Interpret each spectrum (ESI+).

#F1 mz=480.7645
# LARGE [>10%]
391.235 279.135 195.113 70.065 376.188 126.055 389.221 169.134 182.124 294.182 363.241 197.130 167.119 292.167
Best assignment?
By mass alone: 167.119 C9H15N2O+, 70.065 C4H8N+. Eluted at 198 s.

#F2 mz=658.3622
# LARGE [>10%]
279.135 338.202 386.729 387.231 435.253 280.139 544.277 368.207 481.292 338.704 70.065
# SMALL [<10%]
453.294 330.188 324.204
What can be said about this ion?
By mass alone: 70.065 C4H8N+. Eluted at 199 s.

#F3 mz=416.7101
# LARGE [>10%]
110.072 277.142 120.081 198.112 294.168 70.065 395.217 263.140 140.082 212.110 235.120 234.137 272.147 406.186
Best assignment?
By mass alone: 120.081 C8H10N+, 70.065 C4H8N+. Eluted at 201 s.

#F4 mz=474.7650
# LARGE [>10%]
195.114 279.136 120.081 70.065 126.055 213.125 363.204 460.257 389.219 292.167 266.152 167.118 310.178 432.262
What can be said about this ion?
By mass alone: 167.118 C9H15N2O+, 126.055 C6H8NO2+, 120.081 C8H10N+, 70.065 C4H8N+. Eluted at 202 s.

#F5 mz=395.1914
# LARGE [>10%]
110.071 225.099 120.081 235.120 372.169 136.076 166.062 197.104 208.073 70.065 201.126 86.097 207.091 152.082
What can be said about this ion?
By mass alone: 136.076 C8H10NO+, 120.081 C8H10N+, 86.097 C5H12N+, 70.065 C4H8N+. Eluted at 204 s.

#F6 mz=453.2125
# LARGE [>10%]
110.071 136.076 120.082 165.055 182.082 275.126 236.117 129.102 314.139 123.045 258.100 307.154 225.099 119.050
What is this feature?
Neutral losses: C6H10O4 to 307.154. By mass alone: 136.076 C8H10NO+. Eluted at 208 s.

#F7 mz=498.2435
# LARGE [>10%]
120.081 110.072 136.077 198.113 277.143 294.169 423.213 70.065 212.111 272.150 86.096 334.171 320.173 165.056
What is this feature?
Tentative composition C19H32N9O7+. Confidence 0.68. Eluted at 210 s.
Fragment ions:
- 70.065 C4H8N+
- 86.096 C5H12N+
- 110.072 C5H8N3+
- 120.081 C8H10N+
- 136.077 C8H10NO+
- 165.056 C9H9O3+
- 198.113 C10H16NO3+
- 320.173 C15H22N5O3+
- 334.171 C10H22N8O5+•
Chance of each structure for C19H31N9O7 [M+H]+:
- N=C(N)NCCCC(NC(=O)C(N)Cc1cnc[nH]1)C(=O)NC(CCC(=O)O)C(=O)NCC(=O)O (in silico), p=0.17
- something else, p=0.83

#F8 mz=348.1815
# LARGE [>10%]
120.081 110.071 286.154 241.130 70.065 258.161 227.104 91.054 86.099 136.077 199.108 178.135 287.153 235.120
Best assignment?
By mass alone: 120.081 C8H10N+, 110.071 C5H8N3+, 91.054 C7H7+, 70.065 C4H8N+. Eluted at 213 s.

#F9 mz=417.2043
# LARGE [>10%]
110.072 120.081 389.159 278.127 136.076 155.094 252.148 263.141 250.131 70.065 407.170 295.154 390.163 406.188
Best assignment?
By mass alone: 136.076 C8H10NO+, 120.081 C8H10N+, 70.065 C4H8N+. Eluted at 215 s.

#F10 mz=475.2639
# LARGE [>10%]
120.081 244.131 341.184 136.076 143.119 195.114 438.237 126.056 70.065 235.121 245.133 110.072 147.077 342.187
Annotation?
By mass alone: 143.119 C7H15N2O+, 136.076 C8H10NO+, 126.056 C6H8NO2+, 120.081 C8H10N+, 70.065 C4H8N+. Eluted at 215 s.

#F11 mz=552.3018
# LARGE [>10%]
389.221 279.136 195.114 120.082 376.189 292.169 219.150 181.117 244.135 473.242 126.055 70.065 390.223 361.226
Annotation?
By mass alone: 120.082 C8H10N+, 70.065 C4H8N+. Eluted at 218 s.

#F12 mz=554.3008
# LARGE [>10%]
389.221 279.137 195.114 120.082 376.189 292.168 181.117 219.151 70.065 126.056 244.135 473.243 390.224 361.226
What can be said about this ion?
By mass alone: 126.056 C6H8NO2+, 120.082 C8H10N+, 70.065 C4H8N+. Eluted at 219 s.

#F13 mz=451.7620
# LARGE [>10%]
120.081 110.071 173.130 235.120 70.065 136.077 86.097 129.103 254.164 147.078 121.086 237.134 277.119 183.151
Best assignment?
By mass alone: 120.081 C8H10N+, 110.071 C5H8N3+, 86.097 C5H12N+, 70.065 C4H8N+. Eluted at 221 s.

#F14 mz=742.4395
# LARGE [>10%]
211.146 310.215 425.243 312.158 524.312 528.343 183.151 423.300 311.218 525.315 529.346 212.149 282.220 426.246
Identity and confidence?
Likely formula C34H59N7O11 ([M+H]+, ion C34H60N7O11+). Confidence 0.96. Eluted at 222 s.
Fragment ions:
- 423.300 C27H39N2O2+
- 425.243 C22H35NO7+•
- 524.312 C25H42N5O7+

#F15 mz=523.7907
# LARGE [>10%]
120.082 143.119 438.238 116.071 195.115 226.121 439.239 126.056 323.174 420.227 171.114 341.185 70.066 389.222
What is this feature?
By mass alone: 126.056 C6H8NO2+, 120.082 C8H10N+, 116.071 C5H10NO2+, 70.066 C4H8N+. Eluted at 222 s.

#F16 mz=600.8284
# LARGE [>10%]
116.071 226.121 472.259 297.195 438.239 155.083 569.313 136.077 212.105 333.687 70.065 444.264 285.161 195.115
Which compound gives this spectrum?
By mass alone: 116.071 C5H10NO2+, 70.065 C4H8N+. Eluted at 226 s.

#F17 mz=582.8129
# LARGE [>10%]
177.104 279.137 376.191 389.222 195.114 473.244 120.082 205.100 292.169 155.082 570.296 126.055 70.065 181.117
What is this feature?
By mass alone: 126.055 C6H8NO2+, 120.082 C8H10N+, 70.065 C4H8N+. Eluted at 229 s.

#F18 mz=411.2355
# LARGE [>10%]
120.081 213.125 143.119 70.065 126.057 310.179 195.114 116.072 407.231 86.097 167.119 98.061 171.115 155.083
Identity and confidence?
By mass alone: 120.081 C8H10N+, 116.072 C5H10NO2+, 98.061 C5H8NO+, 86.097 C5H12N+, 70.065 C4H8N+. Eluted at 230 s.

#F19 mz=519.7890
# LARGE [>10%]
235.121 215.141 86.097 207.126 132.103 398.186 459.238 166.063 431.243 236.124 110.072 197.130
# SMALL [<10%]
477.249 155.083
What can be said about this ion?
By mass alone: 132.103 C6H14NO2+, 86.097 C5H12N+. Eluted at 231 s.

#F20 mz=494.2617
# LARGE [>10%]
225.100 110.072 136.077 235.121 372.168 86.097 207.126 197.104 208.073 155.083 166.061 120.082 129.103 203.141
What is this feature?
By mass alone: 136.077 C8H10NO+, 120.082 C8H10N+, 86.097 C5H12N+. Eluted at 237 s.

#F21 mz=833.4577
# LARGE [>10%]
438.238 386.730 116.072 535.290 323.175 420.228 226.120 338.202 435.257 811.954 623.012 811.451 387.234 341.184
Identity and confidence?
By mass alone: 116.072 C5H10NO2+. Eluted at 238 s.

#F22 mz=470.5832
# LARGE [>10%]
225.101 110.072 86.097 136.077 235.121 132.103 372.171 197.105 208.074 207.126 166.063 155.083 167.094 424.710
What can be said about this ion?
By mass alone: 86.097 C5H12N+. Eluted at 238 s.

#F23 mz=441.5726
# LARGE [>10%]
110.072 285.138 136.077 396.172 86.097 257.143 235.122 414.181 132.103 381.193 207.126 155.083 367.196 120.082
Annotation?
By mass alone: 86.097 C5H12N+. Eluted at 241 s.

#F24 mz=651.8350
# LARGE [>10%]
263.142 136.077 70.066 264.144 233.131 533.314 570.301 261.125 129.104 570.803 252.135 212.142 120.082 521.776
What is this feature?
By mass alone: 70.066 C4H8N+. Eluted at 243 s.

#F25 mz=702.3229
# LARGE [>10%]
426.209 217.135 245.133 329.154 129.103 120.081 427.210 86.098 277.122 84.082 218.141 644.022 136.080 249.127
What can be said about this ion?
By mass alone: 120.081 C8H10N+, 84.082 C5H10N+. Eluted at 246 s.

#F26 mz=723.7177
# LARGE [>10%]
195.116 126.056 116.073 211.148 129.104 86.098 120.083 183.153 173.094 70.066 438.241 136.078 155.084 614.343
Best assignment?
By mass alone: 70.066 C4H8N+. Eluted at 247 s.

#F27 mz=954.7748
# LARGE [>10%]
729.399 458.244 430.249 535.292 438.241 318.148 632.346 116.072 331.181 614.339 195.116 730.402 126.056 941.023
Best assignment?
Not annotated. Eluted at 255 s.

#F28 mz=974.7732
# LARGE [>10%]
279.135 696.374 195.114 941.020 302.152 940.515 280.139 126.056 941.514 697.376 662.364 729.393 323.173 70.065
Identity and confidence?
By mass alone: 126.056 C6H8NO2+, 70.065 C4H8N+. Eluted at 263 s.

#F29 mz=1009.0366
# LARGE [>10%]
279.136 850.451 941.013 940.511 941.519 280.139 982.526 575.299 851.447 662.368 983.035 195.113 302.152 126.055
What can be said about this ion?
By mass alone: 126.055 C6H8NO2+. Eluted at 265 s.

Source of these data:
Organism: Homo sapiens
Mass spectrometer: maXis
Extract: methanol
Material: saliva
Time: time point 6
Title: SEED - Saliva Metabolomics
